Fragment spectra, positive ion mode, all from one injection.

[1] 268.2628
97.1008 [12] "C7H13+ (loss of C10H21NO)"; 111.1165 [8] "C8H15+ (loss of C9H19NO)"; 114.0911 [10] "C6H12NO+ (loss of C11H22)"; 128.1068 [9] "C7H14NO+ (loss of C10H20)"; 135.1167 [11] "C10H15+ (loss of C7H19NO)"
149.1323 [10]; 163.1480 [8]; 233.2260 [37] "C17H29+ (loss of H2O + NH3)"; 251.2367 [32] "C17H31O+ (loss of NH3)"; 268.2632 [100] "precursor"
Identity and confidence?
Likely the lipid FA 17:1 amide (C17H33NO, [M+H]+). Retention 8.7 min.

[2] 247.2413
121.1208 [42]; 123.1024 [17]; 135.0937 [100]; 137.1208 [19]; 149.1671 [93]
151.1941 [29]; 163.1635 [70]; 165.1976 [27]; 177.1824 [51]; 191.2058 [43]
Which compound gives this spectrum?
Composition C18H31+; not identified further. A better scan would help confirm this. Some main peaks are unassigned, so the spectrum may be mixed. Retention 9.7 min.

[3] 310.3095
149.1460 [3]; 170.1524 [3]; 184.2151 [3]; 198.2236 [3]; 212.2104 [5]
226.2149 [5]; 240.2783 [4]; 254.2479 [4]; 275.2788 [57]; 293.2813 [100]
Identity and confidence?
Ion formula probably C20H40NO+. Retention 11.7 min.

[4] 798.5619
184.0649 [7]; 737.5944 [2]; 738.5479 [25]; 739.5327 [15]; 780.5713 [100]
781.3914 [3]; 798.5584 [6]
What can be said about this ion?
Ion formula probably C44H81NO9P+. A better scan would help confirm this. Some main peaks are unassigned, so the spectrum may be mixed. Retention 13.0 min.

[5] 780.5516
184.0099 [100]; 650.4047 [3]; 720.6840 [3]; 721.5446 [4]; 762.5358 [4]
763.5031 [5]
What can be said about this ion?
Ion formula probably C44H79NO8P+. Retention 13.0 min.

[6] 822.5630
184.0730 [100] "C5H15NO4P+"; 638.4869 [3]; 639.4869 [14] "C41H68O3P+ (loss of C5H13NO6)"; 763.4786 [18]; 804.5470 [4]
822.5723 [4] "precursor"
Identity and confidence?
Tentatively the lipid PC 38:6;O (C46H80NO9P, [M+H]+). Retention 14.2 min.

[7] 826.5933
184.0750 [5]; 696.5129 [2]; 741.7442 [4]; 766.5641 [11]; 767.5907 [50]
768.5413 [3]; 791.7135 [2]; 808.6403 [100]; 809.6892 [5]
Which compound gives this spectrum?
Ion formula probably C46H85NO9P+. Some main peaks are unassigned, so the spectrum may be mixed. Retention 15.2 min.

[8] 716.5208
95.0852 [10] "C7H11+"; 109.1010 [7] "C8H13+"; 123.1166 [5] "C9H15+"; 146.9818 [27]; 184.0732 [30] "C5H15NO4P+"
239.2368 [6] "C16H31O+"; 263.2367 [7] "C18H31O+"; 570.5470 [10]; 575.5026 [100] "C37H67O4+ (loss of C2H8NO4P)"; 592.5287 [9] "C37H70NO4+ (loss of C2H5O4P)"
Best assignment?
Ion formula probably C39H75NO8P+. A better scan would help confirm this. Retention 19.5 min.

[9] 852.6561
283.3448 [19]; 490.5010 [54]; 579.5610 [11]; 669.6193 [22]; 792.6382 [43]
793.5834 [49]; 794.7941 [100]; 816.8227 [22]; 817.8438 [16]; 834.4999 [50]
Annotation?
Neutral losses: C3H9N to 793.5834, C2H4O2 to 792.6382. No confident formula. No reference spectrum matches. Retention 20.1 min.

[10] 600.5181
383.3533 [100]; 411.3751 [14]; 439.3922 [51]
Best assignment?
Composition C35H70NO6+; not identified further. A better scan would help confirm this. Retention 22.4 min.

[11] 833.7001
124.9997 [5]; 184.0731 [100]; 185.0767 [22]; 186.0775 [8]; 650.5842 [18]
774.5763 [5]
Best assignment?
Ion formula probably C47H96N2O7P+. What was isolated is the M+2 isotope of that ion. Retention 22.6 min.

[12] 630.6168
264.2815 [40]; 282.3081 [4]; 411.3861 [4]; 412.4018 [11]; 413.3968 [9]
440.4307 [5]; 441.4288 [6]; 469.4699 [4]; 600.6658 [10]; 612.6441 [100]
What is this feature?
Ion formula probably C42H80NO2+. A better scan would help confirm this. Some main peaks are unassigned, so the spectrum may be mixed. Retention 23.5 min.

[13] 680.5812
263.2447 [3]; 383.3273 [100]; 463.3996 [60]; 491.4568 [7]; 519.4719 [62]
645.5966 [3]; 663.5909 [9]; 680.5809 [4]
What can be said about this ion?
Composition C41H78NO6+; not identified further. A better scan would help confirm this. Retention 23.8 min.

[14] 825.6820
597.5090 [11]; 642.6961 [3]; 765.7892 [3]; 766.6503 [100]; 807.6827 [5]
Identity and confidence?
Ion formula probably C46H95N2NaO6P+. Another ion of the same compound would help confirm this. Retention 24.2 min.

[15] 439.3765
95.0851 [89] "C7H11+"; 97.1007 [12] "C7H13+"; 109.1008 [79] "C8H13+"; 123.1166 [23] "C9H15+"; 165.1635 [13] "C12H21+"
183.1740 [68] "C12H23O+"; 439.3774 [100] "precursor"
Which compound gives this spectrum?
Ion formula probably C27H51O4+. Retention 24.4 min.

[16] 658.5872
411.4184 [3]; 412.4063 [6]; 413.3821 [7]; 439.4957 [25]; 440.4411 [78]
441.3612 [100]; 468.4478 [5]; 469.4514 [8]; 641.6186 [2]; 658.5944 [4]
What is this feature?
Ion formula probably C39H78NO6+. What was isolated is the M+2 isotope of that ion. Retention 24.5 min.

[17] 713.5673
155.1429 [2] "C10H19O+"; 411.3461 [15] "C25H47O4+"; 433.3283 [12] "C25H46NaO4+"; 491.4091 [12] "C31H55O4+"; 513.3908 [11] "C31H54NaO4+"
519.4402 [13] "C33H59O4+ (loss of C10H19NaO2)"; 520.4426 [2]; 541.4219 [11] "C33H58NaO4+ (loss of C10H20O2)"; 542.4252 [2]; 713.5676 [100] "precursor"
What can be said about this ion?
Ion formula probably C43H78NaO6+. Retention 24.6 min.

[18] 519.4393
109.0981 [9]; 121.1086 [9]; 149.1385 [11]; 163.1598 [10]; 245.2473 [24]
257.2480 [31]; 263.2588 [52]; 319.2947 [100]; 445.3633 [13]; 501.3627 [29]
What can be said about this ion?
Composition C33H59O4+; not identified further. A better scan would help confirm this. Retention 24.6 min.

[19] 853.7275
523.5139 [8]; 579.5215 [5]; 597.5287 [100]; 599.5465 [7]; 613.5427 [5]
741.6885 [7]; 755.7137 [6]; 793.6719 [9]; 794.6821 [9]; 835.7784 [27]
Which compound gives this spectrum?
Composition C55H97O6+; not identified further. A better scan would help confirm this. Retention 24.9 min.

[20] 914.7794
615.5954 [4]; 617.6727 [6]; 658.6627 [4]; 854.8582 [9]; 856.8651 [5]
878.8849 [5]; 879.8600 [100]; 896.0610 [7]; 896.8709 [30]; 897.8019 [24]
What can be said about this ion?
Ion formula probably C57H104NO7+. Another ion of the same compound would help confirm this. Retention 24.9 min.

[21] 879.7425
523.4606 [9]; 597.4890 [100] "C39H65O4+"; 599.5386 [13] "C40H71O3+"; 603.5770 [7]; 753.6370 [6] "C49H85O5+ (loss of C8H14O)"
767.6647 [8]; 781.7007 [6]; 819.7052 [11]; 820.7012 [10]; 861.7783 [36]
Best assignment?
C57H99O6+; most likely C57H98O6 as [M+H]+. No structure assigned. Class: Glycerolipids. Retention 25.1 min.

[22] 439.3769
95.0851 [47] "C7H11+"; 97.1008 [8] "C7H13+"; 109.1009 [47] "C8H13+"; 123.1166 [13] "C9H15+"; 155.1428 [1]
165.1635 [10] "C12H21+"; 183.1741 [51] "C12H23O+"; 327.0781 [2]; 383.1399 [3]; 439.3776 [100] "precursor"
What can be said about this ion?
Ion formula probably C27H51O4+. Retention 25.2 min.

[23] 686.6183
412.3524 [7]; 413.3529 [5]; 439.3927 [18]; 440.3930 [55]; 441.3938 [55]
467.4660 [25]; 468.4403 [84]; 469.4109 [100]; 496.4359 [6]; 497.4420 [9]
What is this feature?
Ion formula probably C41H82NO6+. What was isolated is the M+2 isotope of that ion. Retention 25.2 min.

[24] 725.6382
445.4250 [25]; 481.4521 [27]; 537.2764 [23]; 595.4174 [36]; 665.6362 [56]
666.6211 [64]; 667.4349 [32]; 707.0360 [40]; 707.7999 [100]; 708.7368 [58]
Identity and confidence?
Ion formula probably C43H85N2O6+. Another ion of the same compound would help confirm this. Retention 25.2 min.

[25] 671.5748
285.2765 [4]; 303.2568 [55]; 367.3499 [24]; 369.3511 [100] "C27H45+"; 383.3138 [7]
395.2930 [4] "C27H39O2+"; 463.3900 [5]; 505.4732 [4]; 559.4865 [4] "C40H63O+ (loss of C7H12O)"; 653.5876 [9]
Annotation?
Tentatively the lipid CE 20:5 (C47H74O2, [M+H]+). Retention 25.4 min.

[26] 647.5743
95.0853 [7] "C7H11+"; 109.1010 [6] "C8H13+"; 279.2317 [10] "C18H31O2+"; 317.2473 [5] "C21H33O2+"; 319.2629 [9] "C21H35O2+"
359.2944 [10] "C24H39O2+"; 371.2941 [10] "C25H39O2+"; 385.3100 [7] "C26H41O2+"; 439.3568 [6] "C30H47O2+"; 647.5756 [100] "precursor"
Which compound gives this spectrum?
Ion formula probably C45H75O2+. Retention 25.5 min.

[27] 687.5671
301.2136 [19] "C18H30NaO2+"; 319.2240 [76] "C18H32NaO3+"; 320.2275 [5]; 369.3510 [2]; 687.5675 [100] "precursor"
Which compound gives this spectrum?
C45H76NaO3+; most likely C45H76O3 as [M+Na]+. No structure assigned. Class: Steroids and steroid derivatives. Retention 25.5 min.

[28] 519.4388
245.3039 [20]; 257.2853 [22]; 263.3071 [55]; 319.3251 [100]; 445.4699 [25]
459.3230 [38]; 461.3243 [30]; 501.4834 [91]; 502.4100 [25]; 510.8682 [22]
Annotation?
Composition C33H59O4+; not identified further. A better scan would help confirm this. Retention 25.6 min.

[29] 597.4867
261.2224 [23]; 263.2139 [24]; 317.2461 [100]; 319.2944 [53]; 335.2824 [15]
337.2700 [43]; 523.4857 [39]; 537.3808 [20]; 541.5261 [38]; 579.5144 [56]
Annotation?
Ion formula probably C39H65O4+. Retention 25.8 min.

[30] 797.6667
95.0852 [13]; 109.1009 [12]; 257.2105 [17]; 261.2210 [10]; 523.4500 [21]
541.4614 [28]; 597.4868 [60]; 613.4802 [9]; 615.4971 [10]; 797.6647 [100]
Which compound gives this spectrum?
Fragments with one fitting formula: 109.1009 C8H13+, 95.0852 C7H11+. No confident formula. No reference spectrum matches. Retention 25.8 min.

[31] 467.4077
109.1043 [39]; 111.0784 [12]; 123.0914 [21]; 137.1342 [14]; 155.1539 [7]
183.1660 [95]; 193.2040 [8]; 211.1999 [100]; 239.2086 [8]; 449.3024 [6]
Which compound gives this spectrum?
Ion formula probably C29H55O4+. Retention 26.1 min.

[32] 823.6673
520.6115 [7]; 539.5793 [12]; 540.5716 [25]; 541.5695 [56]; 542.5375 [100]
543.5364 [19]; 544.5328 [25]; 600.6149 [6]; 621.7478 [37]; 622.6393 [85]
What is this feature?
Ion formula probably C51H90NaO6+. Retention 26.3 min.

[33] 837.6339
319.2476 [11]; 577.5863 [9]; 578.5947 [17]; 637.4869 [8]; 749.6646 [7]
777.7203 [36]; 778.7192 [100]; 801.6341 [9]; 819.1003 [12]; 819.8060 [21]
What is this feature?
Ion formula probably C51H90KO6+. Another ion of the same compound would help confirm this. Retention 26.3 min.

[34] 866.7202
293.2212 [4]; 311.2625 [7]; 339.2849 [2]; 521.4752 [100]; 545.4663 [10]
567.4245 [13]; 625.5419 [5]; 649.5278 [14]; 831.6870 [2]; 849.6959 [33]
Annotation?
Composition C55H96NO6+; not identified further. Retention 26.3 min.

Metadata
Sample origin: Homo sapiens
Instrument: LTQ Velos ETD
Study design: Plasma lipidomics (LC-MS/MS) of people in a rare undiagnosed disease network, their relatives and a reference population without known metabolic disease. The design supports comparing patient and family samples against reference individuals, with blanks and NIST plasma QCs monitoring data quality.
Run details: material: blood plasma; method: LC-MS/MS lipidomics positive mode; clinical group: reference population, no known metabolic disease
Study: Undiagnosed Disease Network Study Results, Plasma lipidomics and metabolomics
